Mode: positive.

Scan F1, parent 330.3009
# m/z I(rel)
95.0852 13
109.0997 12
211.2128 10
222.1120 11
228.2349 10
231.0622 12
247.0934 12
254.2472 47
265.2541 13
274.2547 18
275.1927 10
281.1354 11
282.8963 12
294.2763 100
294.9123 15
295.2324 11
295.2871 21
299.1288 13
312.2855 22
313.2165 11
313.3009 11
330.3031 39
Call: Main product ions: 294.2763 C19H36NO+, 254.2472 C16H32NO+. Tentative composition C19H40NO3+. Elutes at 308 s.

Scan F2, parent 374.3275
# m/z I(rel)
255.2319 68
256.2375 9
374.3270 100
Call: Tentatively bis(2-hydroxyethyl)-methyl-(2-tetradecanoyloxyethyl)azanium, CCCCCCCCCCCCCC(=O)OCC[N+](C)(CCO)CCO or a related isomer (C21H44NO4, [M]+). Elutes at 333 s.
Candidates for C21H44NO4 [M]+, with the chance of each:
- bis(2-hydroxyethyl)-methyl-(2-tetradecanoyloxyethyl)azanium, CCCCCCCCCCCCCC(=O)OCC[N+](C)(CCO)CCO (60%)
- something else (40%)

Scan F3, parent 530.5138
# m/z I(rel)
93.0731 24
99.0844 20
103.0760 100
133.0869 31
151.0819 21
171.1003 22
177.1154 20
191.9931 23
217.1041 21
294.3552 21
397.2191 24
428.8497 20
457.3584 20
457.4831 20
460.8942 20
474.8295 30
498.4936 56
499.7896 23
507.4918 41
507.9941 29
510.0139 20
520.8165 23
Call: Tentative composition C32H68NO4+. Some main peaks are unassigned, so the spectrum may be mixed. Elutes at 310 s.

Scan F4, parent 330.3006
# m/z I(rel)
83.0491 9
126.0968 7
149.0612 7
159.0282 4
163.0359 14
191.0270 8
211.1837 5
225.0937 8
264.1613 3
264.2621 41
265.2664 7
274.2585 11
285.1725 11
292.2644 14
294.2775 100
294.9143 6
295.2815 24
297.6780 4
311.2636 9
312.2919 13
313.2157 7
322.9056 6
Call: Tentative composition C19H40NO3+. Elutes at 302 s.

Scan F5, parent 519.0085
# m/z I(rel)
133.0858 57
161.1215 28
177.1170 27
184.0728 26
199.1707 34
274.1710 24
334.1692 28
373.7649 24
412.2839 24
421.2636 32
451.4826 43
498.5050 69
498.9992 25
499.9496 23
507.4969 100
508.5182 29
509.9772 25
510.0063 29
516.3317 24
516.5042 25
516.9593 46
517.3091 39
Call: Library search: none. No formula scored well. Precursor loses HF to 498.9992. Elutes at 339 s.

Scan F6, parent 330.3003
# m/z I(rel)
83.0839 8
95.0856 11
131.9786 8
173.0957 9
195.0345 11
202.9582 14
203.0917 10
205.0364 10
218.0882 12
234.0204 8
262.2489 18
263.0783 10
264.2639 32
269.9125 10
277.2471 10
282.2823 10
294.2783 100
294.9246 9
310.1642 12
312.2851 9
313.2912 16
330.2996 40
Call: Main product ions: 294.2783 C19H36NO+, 282.2823 C18H36NO+, 95.0856 C7H11+, 83.0839 C6H11+. The ion is C19H40NO3+. Elutes at 303 s.

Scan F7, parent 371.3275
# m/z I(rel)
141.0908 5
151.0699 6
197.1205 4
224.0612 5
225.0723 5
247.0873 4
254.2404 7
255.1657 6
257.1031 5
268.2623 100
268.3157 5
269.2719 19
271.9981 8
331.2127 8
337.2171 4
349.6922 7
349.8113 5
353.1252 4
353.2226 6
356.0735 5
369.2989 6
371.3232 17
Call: Tentative composition C21H43N2O3+. This scan alone may not settle the call. Elutes at 318 s.

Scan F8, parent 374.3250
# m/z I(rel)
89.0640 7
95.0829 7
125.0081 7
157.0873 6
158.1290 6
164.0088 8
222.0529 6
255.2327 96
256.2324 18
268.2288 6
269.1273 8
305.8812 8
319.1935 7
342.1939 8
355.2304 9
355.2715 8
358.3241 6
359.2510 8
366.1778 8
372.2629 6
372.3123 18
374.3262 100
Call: Tentative composition C21H44NO4+. This scan alone may not settle the call. Elutes at 336 s.

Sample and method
Organism or sample type: Homo sapiens
Instrument: maXis
Study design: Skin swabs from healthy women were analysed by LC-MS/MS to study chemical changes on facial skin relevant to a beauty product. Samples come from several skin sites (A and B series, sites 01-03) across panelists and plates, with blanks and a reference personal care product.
Material: facial skin swab
Clinical group: healthy
Extract: ethanol-water 1:1
Method: C18 reverse phase, ESI positive, maXis
Project: Shiseido skin samples
Keywords: skin, beauty products
